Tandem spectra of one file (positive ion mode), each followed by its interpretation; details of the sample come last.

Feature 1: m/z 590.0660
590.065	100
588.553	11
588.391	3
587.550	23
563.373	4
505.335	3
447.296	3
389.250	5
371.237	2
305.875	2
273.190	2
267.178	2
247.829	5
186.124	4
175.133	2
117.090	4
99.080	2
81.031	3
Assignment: Reads as inorganic or metal-containing ion. A better scan would help confirm this. Estimated probability 0.78. Eluted at 9.1 min.

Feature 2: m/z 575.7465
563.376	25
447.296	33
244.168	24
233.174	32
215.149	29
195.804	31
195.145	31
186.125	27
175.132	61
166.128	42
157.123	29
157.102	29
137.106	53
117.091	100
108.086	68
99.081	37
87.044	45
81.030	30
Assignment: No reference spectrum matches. No confident formula. Small ions: 117.091 C6H13O2+, 99.081 C6H11O+, 87.044 C4H7O2+. Eluted at 9.1 min.

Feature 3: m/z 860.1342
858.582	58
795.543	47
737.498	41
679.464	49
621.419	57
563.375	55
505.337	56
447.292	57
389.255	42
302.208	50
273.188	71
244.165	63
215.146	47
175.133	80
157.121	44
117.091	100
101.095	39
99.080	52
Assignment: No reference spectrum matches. No confident formula. Small ions: 117.091 C6H13O2+. Eluted at 9.1 min.

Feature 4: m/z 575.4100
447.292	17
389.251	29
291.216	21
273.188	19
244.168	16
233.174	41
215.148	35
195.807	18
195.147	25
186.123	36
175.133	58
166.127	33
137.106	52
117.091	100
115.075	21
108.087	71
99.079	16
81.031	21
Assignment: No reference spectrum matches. No confident formula. Small ions: 117.091 C6H13O2+, 115.075 C6H11O2+. Eluted at 9.1 min.

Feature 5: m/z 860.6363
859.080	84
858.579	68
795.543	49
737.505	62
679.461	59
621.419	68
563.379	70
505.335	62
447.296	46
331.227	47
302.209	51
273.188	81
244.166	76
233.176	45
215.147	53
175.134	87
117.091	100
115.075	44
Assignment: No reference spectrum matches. No confident formula. Small ions: 117.091 C6H13O2+, 115.075 C6H11O2+. Eluted at 9.2 min.

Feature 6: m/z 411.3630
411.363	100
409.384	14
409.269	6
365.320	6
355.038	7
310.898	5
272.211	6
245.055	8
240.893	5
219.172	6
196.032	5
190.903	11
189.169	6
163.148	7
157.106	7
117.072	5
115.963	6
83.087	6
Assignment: Ion formula C29H47O+; adduct and structure open. A better scan would help confirm this. Eluted at 9.2 min.

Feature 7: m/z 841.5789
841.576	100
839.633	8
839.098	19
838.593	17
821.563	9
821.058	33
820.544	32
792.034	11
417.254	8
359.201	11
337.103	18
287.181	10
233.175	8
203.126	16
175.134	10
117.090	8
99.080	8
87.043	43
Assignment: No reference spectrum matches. No confident formula. Small ions: 87.043 C4H7O2+. Eluted at 9.2 min.

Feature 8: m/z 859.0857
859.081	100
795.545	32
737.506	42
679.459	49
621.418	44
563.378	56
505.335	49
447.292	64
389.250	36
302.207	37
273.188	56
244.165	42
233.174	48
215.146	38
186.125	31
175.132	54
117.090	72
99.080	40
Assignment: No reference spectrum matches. No confident formula. Eluted at 9.2 min.

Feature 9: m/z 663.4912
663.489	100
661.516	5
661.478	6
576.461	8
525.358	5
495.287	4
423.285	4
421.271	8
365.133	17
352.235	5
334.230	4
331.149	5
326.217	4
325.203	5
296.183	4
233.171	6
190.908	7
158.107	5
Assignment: Best ion formula, uncertain: C36H68N2NaO7+. A better scan would help confirm this. Eluted at 9.2 min.

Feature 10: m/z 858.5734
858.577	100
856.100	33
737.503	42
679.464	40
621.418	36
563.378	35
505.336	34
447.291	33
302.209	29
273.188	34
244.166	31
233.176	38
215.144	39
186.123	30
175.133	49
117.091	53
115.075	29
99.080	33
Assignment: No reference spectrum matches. No confident formula. Small ions: 117.091 C6H13O2+, 115.075 C6H11O2+, 99.080 C6H11O+. Eluted at 9.2 min.

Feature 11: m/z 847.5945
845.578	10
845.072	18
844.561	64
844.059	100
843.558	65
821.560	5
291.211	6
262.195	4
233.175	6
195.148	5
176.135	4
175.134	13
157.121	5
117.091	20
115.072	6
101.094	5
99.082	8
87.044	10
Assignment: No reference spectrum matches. No confident formula. Small ions: 117.091 C6H13O2+, 87.044 C4H7O2+. Eluted at 9.2 min.

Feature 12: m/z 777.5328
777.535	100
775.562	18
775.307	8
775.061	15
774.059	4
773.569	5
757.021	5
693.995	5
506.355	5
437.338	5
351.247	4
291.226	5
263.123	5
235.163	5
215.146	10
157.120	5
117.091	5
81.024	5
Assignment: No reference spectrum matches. No confident formula. Small ions: 117.091 C6H13O2+. Eluted at 9.2 min.

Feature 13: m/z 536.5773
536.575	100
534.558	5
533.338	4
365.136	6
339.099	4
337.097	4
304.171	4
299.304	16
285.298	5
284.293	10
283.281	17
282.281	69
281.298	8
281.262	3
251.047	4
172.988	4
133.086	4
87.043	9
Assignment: Best ion formula, uncertain: C36H74NO+. A better scan would help confirm this. Eluted at 9.2 min.

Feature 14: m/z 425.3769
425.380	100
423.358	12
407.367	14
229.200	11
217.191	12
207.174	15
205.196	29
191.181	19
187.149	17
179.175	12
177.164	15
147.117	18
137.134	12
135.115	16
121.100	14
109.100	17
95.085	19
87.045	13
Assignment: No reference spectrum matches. No confident formula. Small ions: 147.117 C11H15+, 121.100 C9H13+, 109.100 C8H13+, 95.085 C7H11+. Eluted at 9.2 min.

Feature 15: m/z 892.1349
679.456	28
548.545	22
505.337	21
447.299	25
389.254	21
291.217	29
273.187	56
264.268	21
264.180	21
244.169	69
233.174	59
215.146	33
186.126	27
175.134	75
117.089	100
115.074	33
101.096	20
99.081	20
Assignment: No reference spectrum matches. No confident formula. Small ions: 101.096 C6H13O+, 99.081 C6H11O+. Eluted at 9.2 min.

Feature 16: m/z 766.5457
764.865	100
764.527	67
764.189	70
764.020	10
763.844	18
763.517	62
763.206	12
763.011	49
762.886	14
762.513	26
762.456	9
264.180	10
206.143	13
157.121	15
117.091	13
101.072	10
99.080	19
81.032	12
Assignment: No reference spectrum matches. No confident formula. Small ions: 117.091 C6H13O2+, 99.080 C6H11O+. Eluted at 9.2 min.

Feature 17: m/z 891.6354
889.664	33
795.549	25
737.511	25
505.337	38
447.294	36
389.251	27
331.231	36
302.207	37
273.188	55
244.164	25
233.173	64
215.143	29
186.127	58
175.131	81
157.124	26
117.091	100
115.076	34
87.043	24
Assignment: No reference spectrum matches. No confident formula. Small ions: 117.091 C6H13O2+, 115.076 C6H11O2+. Eluted at 9.3 min.

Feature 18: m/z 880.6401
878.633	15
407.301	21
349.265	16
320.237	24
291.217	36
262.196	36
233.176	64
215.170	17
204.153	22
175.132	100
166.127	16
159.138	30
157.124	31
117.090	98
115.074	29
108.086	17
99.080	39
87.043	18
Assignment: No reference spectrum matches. No confident formula. Small ions: 159.138 C9H19O2+. Eluted at 9.3 min.

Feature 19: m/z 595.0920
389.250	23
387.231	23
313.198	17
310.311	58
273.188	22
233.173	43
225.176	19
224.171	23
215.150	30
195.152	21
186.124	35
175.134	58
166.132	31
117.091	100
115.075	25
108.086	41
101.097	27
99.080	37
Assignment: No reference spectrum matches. No confident formula. Small ions: 117.091 C6H13O2+, 115.075 C6H11O2+. Eluted at 9.3 min.

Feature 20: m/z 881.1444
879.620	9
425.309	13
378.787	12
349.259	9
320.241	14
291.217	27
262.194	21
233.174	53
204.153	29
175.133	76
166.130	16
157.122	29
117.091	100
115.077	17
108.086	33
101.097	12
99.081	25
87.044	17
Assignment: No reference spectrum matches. No confident formula. Small ions: 157.122 C9H17O2+, 117.091 C6H13O2+, 101.097 C6H13O+, 99.081 C6H11O+, 87.044 C4H7O2+. Eluted at 9.3 min.

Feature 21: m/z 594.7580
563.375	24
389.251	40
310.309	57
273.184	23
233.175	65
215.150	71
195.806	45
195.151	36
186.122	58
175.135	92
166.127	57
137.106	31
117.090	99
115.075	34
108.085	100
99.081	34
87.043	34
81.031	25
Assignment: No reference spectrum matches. No confident formula. Small ions: 137.106 C8H13N2+, 99.081 C6H11O+. Eluted at 9.3 min.

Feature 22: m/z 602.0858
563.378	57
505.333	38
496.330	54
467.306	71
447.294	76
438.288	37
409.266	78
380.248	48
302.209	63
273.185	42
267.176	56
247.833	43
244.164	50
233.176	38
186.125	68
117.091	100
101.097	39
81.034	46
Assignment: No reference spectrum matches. No confident formula. Small ions: 117.091 C6H13O2+, 81.034 C5H5O+. Eluted at 9.3 min.

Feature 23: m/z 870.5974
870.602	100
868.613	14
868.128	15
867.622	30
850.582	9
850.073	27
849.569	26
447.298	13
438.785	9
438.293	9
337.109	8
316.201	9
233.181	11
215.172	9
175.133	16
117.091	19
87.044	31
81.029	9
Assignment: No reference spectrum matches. No confident formula. Small ions: 117.091 C6H13O2+, 87.044 C4H7O2+. Eluted at 9.4 min.

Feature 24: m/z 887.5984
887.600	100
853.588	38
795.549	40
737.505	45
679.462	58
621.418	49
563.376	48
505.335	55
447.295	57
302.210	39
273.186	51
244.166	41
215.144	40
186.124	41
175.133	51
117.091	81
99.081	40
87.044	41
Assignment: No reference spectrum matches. No confident formula. Small ions: 117.091 C6H13O2+, 99.081 C6H11O+, 87.044 C4H7O2+. Eluted at 9.4 min.

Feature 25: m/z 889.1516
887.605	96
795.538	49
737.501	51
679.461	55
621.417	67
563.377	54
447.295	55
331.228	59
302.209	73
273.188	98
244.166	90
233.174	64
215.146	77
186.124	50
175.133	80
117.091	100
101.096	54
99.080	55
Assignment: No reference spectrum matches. No confident formula. Small ions: 117.091 C6H13O2+, 101.096 C6H13O+. Eluted at 9.4 min.

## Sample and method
Sample origin: Homo sapiens
Mass spectrometer: maXis
Material: feces
Study: Danone fermentation study
Tags: fecal, fermentation, fermented foods
Accession: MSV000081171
